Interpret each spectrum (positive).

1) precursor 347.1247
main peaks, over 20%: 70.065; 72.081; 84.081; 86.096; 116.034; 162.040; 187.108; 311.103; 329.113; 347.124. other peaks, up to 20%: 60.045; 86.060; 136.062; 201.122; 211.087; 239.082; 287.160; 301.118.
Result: Mass differences fit 2 H2O to 311.103. Candidate ion formulas, none certain: C17H19N2O6+, score 0.60. Top candidate: [M+H]+ of C17H18N2O6. If C17H19N2O6+: assigned ions: 329.113 C17H17N2O5+, 311.103 C17H15N2O4+, 301.118 C16H17N2O4+, 239.082 C14H11N2O2+, 211.087 C13H11N2O+, 162.040 C5H8NO5+, 116.034 C4H6NO3+, 86.096 C5H12N+, 86.060 C4H8NO+, 84.081 C5H10N+, 72.081 C4H10N+, 70.065 C4H8N+, 60.045 C2H6NO+. Retention time: 136 s.

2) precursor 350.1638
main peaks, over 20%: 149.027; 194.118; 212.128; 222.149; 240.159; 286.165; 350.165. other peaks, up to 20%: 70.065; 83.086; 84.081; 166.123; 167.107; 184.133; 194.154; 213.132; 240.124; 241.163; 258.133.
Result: By mass alone: 166.123 C10H16NO+, 84.081 C5H10N+, 83.086 C6H11+, 70.065 C4H8N+. Candidate ion formulas, none certain: C15H28NO6S+, score 0.12. Retention time: 136 s.

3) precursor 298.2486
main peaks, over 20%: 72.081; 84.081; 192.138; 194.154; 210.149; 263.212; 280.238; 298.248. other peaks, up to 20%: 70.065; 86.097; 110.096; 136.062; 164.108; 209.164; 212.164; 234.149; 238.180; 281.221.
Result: Ion formula probably C16H32N3O2+. Retention time: 137 s.
Peak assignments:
  m/z 70.065 C4H8N+
  m/z 72.081 C4H10N+
  m/z 84.081 C5H10N+
  m/z 86.097 C5H12N+
  m/z 110.096 C7H12N+ loss of C9H20N2O2
  m/z 194.154 C12H20NO+ loss of C4H12N2O
  m/z 209.164 C12H21N2O+ loss of C4H11NO
  m/z 210.149 C12H20NO2+ loss of C4H12N2
  m/z 212.164 C12H22NO2+ loss of C4H10N2
  m/z 238.180 C14H24NO2+ loss of C2H8N2
  m/z 263.212 C16H27N2O+ loss of H2O + NH3
  m/z 280.238 C16H30N3O+ loss of H2O
  m/z 281.221 C16H29N2O2+ loss of NH3
  m/z 298.248 C16H32N3O2+ (precursor)

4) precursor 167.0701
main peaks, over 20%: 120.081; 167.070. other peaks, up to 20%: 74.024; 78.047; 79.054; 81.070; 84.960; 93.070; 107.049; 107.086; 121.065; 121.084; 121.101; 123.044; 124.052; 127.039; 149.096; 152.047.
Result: Mass differences fit CH2O2 to 121.065, C2H4O2 to 107.049, C2H2O3 to 93.070, C3H2O3 to 81.070. By mass alone: 127.039 C6H7O3+, 123.044 C7H7O2+, 121.065 C8H9O+, 107.086 C8H11+, 107.049 C7H7O+, 93.070 C7H9+, 81.070 C6H9+, 79.054 C6H7+. Retention time: 137 s.

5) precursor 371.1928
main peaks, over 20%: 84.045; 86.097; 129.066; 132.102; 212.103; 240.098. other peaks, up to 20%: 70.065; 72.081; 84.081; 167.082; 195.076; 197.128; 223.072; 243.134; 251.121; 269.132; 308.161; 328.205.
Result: Likely formula C16H26N4O6 ([M+H]+, ion C16H27N4O6+). Retention time: 138 s.
Peak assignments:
  m/z 70.065 C4H8N+
  m/z 72.081 C4H10N+
  m/z 84.045 C4H6NO+
  m/z 84.081 C5H10N+
  m/z 86.097 C5H12N+
  m/z 129.066 C5H9N2O2+
  m/z 132.102 C6H14NO2+
  m/z 167.082 C8H11N2O2+
  m/z 195.076 C9H11N2O3+ loss of C7H16N2O3
  m/z 197.128 C10H17N2O2+ loss of C6H10N2O4
  m/z 212.103 C9H14N3O3+ loss of C7H13NO3
  m/z 223.072 C10H11N2O4+ loss of C6H16N2O2
  m/z 240.098 C10H14N3O4+ loss of C6H13NO2
  m/z 243.134 C11H19N2O4+ loss of C5H8N2O2
  m/z 308.161 C15H22N3O4+ loss of CH5NO2
Possible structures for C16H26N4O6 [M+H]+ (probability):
  CC(C)CC(NC(=O)C(CCC(N)=O)NC(=O)C1CCC(=O)N1)C(=O)O (in silico): 0.09
  CCC(C)C(NC(=O)C(CCC(N)=O)NC(=O)C1CCC(=O)N1)C(=O)O (in silico): 0.03
  none of these: 0.88

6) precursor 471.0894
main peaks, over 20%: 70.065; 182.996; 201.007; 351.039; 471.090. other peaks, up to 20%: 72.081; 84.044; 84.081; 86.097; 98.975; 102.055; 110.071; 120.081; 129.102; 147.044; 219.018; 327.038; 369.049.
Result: By mass alone: 129.102 C6H13N2O+, 120.081 C8H10N+, 110.071 C5H8N3+, 102.055 C4H8NO2+, 86.097 C5H12N+, 84.081 C5H10N+, 84.044 C4H6NO+, 72.081 C4H10N+, 70.065 C4H8N+. Often a marker: 120.081 (phenylalanine immonium), 110.071 (histidine immonium), 86.097 (leucine or isoleucine immonium); isomers are possible. Retention time: 138 s.

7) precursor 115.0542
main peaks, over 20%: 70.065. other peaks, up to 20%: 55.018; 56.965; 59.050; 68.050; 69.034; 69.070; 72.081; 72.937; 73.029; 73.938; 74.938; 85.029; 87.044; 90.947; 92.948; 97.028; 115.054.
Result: Unknown. Retention time: 139 s.

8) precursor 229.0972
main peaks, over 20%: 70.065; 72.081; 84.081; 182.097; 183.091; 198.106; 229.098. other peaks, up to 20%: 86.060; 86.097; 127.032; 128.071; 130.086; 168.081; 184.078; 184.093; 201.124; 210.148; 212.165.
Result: Ion formula probably C13H13N2O2+. Retention time: 139 s.
Peak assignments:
  m/z 70.065 C4H8N+ loss of C9H5NO2
  m/z 86.060 C4H8NO+ loss of C9H5NO
  m/z 168.081 C12H10N+ loss of CH3NO2
  m/z 183.091 C12H11N2+ loss of CH2O2
  m/z 229.098 C13H13N2O2+ (precursor)

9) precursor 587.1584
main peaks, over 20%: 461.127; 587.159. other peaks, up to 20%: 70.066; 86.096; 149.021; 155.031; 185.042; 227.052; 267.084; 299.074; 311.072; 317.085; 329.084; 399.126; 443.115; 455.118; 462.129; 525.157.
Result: Likely Cc1occc(=O)c1OC1OC(COC(=O)CC(C)(O)CC(=O)O)C(O)C(O)C1OC1OCC(O)(CO)C1O or a close isomer (C23H32O16, [M+Na]+). Retention time: 140 s.
Peak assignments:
  m/z 149.021 C6H6NaO3+
  m/z 155.031 C5H8NaO4+
  m/z 185.042 C6H10NaO5+
  m/z 227.052 C8H12NaO6+
  m/z 267.084 C11H16NaO6+
  m/z 299.074 C11H16NaO8+
  m/z 311.072 C12H16NaO8+
  m/z 317.085 C11H18NaO9+
  m/z 329.084 C12H18NaO9+
  m/z 399.126 C16H24NaO10+ loss of C7H8O6
  m/z 443.115 C17H24NaO12+ loss of C6H8O4
  m/z 525.157 C22H30NaO13+ loss of CH2O3
  m/z 587.159 C23H32NaO16+ (precursor)
Possible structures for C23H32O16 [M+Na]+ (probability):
  Cc1occc(=O)c1OC1OC(COC(=O)CC(C)(O)CC(=O)O)C(O)C(O)C1OC1OCC(O)(CO)C1O: 0.73
  none of these: 0.27

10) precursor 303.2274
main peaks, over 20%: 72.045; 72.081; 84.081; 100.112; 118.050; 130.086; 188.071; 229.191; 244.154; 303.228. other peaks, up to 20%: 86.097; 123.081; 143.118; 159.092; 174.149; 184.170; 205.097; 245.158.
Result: Ion formula probably C15H31N2O4+. Retention time: 140 s.
Peak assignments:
  m/z 72.045 C3H6NO+
  m/z 72.081 C4H10N+
  m/z 84.081 C5H10N+
  m/z 86.097 C5H12N+
  m/z 100.112 C6H14N+
  m/z 118.050 C4H8NO3+ loss of C11H23NO
  m/z 123.081 C8H11O+ loss of C7H20N2O3
  m/z 130.086 C6H12NO2+ loss of C9H19NO2
  m/z 143.118 C7H15N2O+ loss of C8H16O3
  m/z 159.092 C10H11N2+ loss of C5H20O4
  m/z 174.149 C9H20NO2+ loss of C6H11NO2
  m/z 184.170 C11H22NO+ loss of C4H9NO3
  m/z 229.191 C12H25N2O2+ loss of C3H6O2
  m/z 244.154 C12H22NO4+ loss of C3H9N
  m/z 303.228 C15H31N2O4+ (precursor)

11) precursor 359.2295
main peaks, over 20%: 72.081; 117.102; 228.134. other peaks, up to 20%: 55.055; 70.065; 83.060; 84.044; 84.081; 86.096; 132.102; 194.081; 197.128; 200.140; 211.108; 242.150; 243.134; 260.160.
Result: Tentatively Val-Gln-Ile, CCC(C)C(NC(=O)C(CCC(N)=O)NC(=O)C(N)C(C)C)C(=O)O or a related isomer (C16H30N4O5, [M+H]+). Class: Carboxylic acids and derivatives. Retention time: 140 s.
Peak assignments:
  m/z 72.081 C4H10N+
  m/z 86.096 C5H12N+
  m/z 117.102 C5H13N2O+
  m/z 132.102 C6H14NO2+
  m/z 194.081 C10H12NO3+ loss of C6H19N3O2
  m/z 197.128 C10H17N2O2+ loss of C6H14N2O3
  m/z 211.108 C10H15N2O3+ loss of C6H16N2O2
  m/z 228.134 C10H18N3O3+ loss of C6H13NO2
  m/z 242.150 C11H20N3O3+ loss of C5H11NO2
  m/z 243.134 C11H19N2O4+ loss of C5H12N2O
  m/z 260.160 C11H22N3O4+ loss of C5H9NO
Possible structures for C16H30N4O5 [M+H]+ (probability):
  Val-Gln-Ile, CCC(C)C(NC(=O)C(CCC(N)=O)NC(=O)C(N)C(C)C)C(=O)O: 0.16
  Val-Gln-Leu, CC(C)CC(NC(=O)C(CCC(N)=O)NC(=O)C(N)C(C)C)C(=O)O: 0.13
  none of these: 0.71

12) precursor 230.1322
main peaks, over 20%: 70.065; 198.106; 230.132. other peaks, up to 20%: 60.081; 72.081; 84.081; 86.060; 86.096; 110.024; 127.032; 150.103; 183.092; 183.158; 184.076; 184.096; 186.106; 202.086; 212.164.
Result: Mass differences fit CH4O to 198.106. By mass alone: 86.096 C5H12N+, 86.060 C4H8NO+, 84.081 C5H10N+, 70.065 C4H8N+, 60.081 C3H10N+. Often a marker: 70.065 (proline immonium); isomers are possible. Candidate ion formulas, none certain: C10H20N3OS+, score 0.16. Retention time: 141 s.

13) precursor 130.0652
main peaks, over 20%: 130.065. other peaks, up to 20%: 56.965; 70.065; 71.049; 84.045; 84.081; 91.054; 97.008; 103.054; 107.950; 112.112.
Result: Composition C9H8N+; not identified further. Retention time: 141 s.

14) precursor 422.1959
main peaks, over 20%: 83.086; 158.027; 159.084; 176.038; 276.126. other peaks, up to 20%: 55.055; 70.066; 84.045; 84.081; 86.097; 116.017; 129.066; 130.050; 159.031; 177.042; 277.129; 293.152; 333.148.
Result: Likely formula C17H31N3O7S ([M+H]+, ion C17H32N3O7S+). Retention time: 142 s.
Peak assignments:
  m/z 55.055 C4H7+
  m/z 70.066 C4H8N+
  m/z 83.086 C6H11+
  m/z 84.045 C4H6NO+
  m/z 116.017 C4H6NOS+
  m/z 130.050 C5H8NO3+
  m/z 158.027 C6H8NO2S+
  m/z 159.084 C8H15OS+
  m/z 176.038 C6H10NO3S+
  m/z 276.126 C12H22NO4S+ loss of C5H10N2O3
  m/z 293.152 C12H25N2O4S+ loss of C5H7NO3
  m/z 333.148 C14H25N2O5S+ loss of C3H7NO2

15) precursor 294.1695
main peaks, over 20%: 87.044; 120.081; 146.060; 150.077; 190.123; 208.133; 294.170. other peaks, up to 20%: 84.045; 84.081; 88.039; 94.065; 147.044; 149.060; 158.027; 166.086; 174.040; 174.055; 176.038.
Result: Ion formula probably C16H24NO4+. This scan alone may not settle the call. Retention time: 143 s.
Peak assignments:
  m/z 84.045 C4H6NO+
  m/z 84.081 C5H10N+
  m/z 87.044 C4H7O2+
  m/z 88.039 C3H6NO2+
  m/z 94.065 C6H8N+
  m/z 120.081 C8H10N+ loss of C8H14O4
  m/z 146.060 C9H8NO+ loss of C7H16O3
  m/z 147.044 C9H7O2+ loss of C7H17NO2
  m/z 149.060 C9H9O2+ loss of C7H15NO2
  m/z 166.086 C9H12NO2+ loss of C7H12O2
  m/z 190.123 C12H16NO+ loss of C4H8O3
  m/z 208.133 C12H18NO2+ loss of C4H6O2
  m/z 294.170 C16H24NO4+ (precursor)

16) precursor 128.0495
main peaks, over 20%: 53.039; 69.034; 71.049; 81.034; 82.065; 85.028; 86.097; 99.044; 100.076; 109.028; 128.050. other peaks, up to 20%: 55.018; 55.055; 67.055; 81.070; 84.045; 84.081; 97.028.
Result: By mass alone: 53.039 C4H5+. Retention time: 143 s.

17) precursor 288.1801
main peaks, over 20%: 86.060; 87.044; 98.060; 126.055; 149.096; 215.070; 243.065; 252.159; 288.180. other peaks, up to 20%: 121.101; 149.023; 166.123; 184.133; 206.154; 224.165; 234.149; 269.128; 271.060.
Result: Likely formula C14H25NO5 ([M+H]+, ion C14H26NO5+). Retention time: 146 s.
Peak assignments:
  m/z 86.060 C4H8NO+
  m/z 87.044 C4H7O2+
  m/z 98.060 C5H8NO+ loss of C9H18O4
  m/z 121.101 C9H13+ loss of C5H13NO5
  m/z 126.055 C6H8NO2+ loss of C8H18O3
  m/z 149.023 C8H5O3+ loss of C6H21NO2
  m/z 149.096 C10H13O+ loss of C4H13NO4
  m/z 166.123 C10H16NO+ loss of C4H10O4
  m/z 184.133 C10H18NO2+ loss of C4H8O3
  m/z 206.154 C13H20NO+ loss of CH6O4
  m/z 224.165 C13H22NO2+ loss of CH2O2 + H2O
  m/z 234.149 C14H20NO2+ loss of 3 H2O
  m/z 252.159 C14H22NO3+ loss of 2 H2O
  m/z 288.180 C14H26NO5+ (precursor)

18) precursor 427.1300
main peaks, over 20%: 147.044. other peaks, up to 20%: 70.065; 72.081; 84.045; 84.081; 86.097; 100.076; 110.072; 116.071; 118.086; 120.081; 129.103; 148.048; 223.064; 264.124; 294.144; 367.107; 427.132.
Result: By mass alone: 120.081 C8H10N+, 118.086 C5H12NO2+, 86.097 C5H12N+, 84.081 C5H10N+, 72.081 C4H10N+, 70.065 C4H8N+. Retention time: 147 s.

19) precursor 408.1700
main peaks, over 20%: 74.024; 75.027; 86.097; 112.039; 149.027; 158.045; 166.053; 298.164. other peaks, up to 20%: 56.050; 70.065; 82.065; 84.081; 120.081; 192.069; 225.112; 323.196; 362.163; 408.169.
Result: By mass alone: 158.045 C6H8NO4+, 120.081 C8H10N+, 112.039 C5H6NO2+, 86.097 C5H12N+, 84.081 C5H10N+, 82.065 C5H8N+, 74.024 C2H4NO2+, 70.065 C4H8N+, 56.050 C3H6N+. Often a marker: 120.081 (phenylalanine immonium), 86.097 (leucine or isoleucine immonium); isomers are possible. Retention time: 147 s.

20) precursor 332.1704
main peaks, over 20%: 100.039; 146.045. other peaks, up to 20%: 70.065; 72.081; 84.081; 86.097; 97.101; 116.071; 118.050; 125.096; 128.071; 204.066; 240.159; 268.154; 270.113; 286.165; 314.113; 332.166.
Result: Likely formula C15H25NO7 ([M+H]+, ion C15H26NO7+). Class: Carboxylic acids and derivatives. Retention time: 147 s.
Peak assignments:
  m/z 70.065 C4H8N+
  m/z 84.081 C5H10N+
  m/z 86.097 C5H12N+
  m/z 100.039 C4H6NO2+
  m/z 116.071 C5H10NO2+
  m/z 118.050 C4H8NO3+
  m/z 146.045 C5H8NO4+ loss of C10H18O3
  m/z 240.159 C13H22NO3+ loss of C2H4O4
  m/z 286.165 C14H24NO5+ loss of CH2O2

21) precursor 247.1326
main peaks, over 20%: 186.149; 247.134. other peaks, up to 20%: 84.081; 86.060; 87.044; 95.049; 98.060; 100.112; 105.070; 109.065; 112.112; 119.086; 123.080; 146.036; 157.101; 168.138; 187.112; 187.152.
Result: Likely formula C15H18O3 ([M+H]+, ion C15H19O3+). Some main peaks are unassigned, so the spectrum may be mixed. Retention time: 147 s.

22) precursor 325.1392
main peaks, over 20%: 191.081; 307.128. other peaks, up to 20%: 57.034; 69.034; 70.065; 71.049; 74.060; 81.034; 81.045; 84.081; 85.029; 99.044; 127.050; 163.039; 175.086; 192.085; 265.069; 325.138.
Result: Likely Quinoxalinedione + 2Methyl +, Cc1cc2[nH]c(=O)c(=O)n(CC(O)C(O)C(O)CO)c2cc1C (C15H20N2O6, [M+H]+). Class: Diazanaphthalenes. Retention time: 148 s.
Peak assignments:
  m/z 69.034 C4H5O+
  m/z 71.049 C4H7O+
  m/z 81.034 C5H5O+
  m/z 84.081 C5H10N+
  m/z 85.029 C4H5O2+
  m/z 99.044 C5H7O2+
  m/z 175.086 C10H11N2O+ loss of C5H10O5
  m/z 191.081 C10H11N2O2+ loss of C5H10O4
  m/z 307.128 C15H19N2O5+ loss of H2O
  m/z 325.138 C15H21N2O6+ (precursor)
Possible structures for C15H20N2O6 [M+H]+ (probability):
  Quinoxalinedione + 2Methyl +, Cc1cc2[nH]c(=O)c(=O)n(CC(O)C(O)C(O)CO)c2cc1C: 0.83
  none of these: 0.17

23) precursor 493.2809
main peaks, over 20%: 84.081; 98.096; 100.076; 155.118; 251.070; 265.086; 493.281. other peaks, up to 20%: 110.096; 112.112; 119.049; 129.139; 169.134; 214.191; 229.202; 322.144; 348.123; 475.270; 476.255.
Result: Tentatively O=C1C2c3cc(ccc3OC2c2ccc(O)cc2)C2CC(O)=NCCCN1CCCCNCCCN2 or a related isomer (C28H36N4O4, [M+H]+). Retention time: 148 s.
Peak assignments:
  m/z 84.081 C5H10N+
  m/z 98.096 C6H12N+
  m/z 100.076 C5H10NO+
  m/z 110.096 C7H12N+
  m/z 112.112 C7H14N+
  m/z 119.049 C8H7O+
  m/z 129.139 C7H17N2+
  m/z 155.118 C8H15N2O+
  m/z 169.134 C9H17N2O+
  m/z 214.191 C11H24N3O+
  m/z 229.202 C11H25N4O+
  m/z 251.070 C16H11O3+
  m/z 265.086 C17H13O3+
  m/z 322.144 C20H20NO3+ loss of C8H17N3O
  m/z 348.123 C21H18NO4+ loss of C7H19N3
  m/z 475.270 C28H35N4O3+ loss of H2O
  m/z 476.255 C28H34N3O4+ loss of NH3
  m/z 493.281 C28H37N4O4+ (precursor)
Possible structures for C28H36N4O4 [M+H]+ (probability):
  O=C1C2c3cc(ccc3OC2c2ccc(O)cc2)C2CC(O)=NCCCN1CCCCNCCCN2: 0.28
  O=C1CC2NCCCNCCCCN(CCCN1)C(=O)C=Cc1ccc(O)c(c1)Oc1ccc2cc1: 0.17
  O=C1CC2NCCCCNCCCN(CCCN1)C(=O)C1c3cc2ccc3OC1c1ccc(O)cc1: 0.05
  O=C1CC2NCCCNCCCCN(CCCN1)C(=O)C1c3c(cccc32)OC1c1ccc(O)cc1: 0.04
  none of these: 0.46

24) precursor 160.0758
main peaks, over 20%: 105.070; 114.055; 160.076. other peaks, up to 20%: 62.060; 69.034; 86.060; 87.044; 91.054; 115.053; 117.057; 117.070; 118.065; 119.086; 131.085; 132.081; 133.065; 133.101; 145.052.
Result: Composition C10H10NO+; not identified further. Retention time: 149 s.

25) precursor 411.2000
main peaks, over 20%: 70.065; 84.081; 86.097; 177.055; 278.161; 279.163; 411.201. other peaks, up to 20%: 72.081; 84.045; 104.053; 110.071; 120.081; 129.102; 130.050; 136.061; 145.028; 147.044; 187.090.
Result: By mass alone: 130.050 C5H8NO3+, 129.102 C6H13N2O+, 120.081 C8H10N+, 110.071 C5H8N3+, 86.097 C5H12N+, 84.081 C5H10N+, 84.045 C4H6NO+, 72.081 C4H10N+, 70.065 C4H8N+. Often a marker: 120.081 (phenylalanine immonium), 84.081 (lysine or pipecolate immonium), 70.065 (proline immonium); isomers are possible. Retention time: 150 s.

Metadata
Source given for the study: C57BL/6N
Mass spectrometer: Q Exactive
Sample: method: C18 reverse phase, positive mode, Q Exactive; material: control food; time: post stress; latitude and longitude as deposited: 42.06 N, 87.67 W; extract: methanol-water (1:1)
Data set: ONR Primary - Stool
Accession: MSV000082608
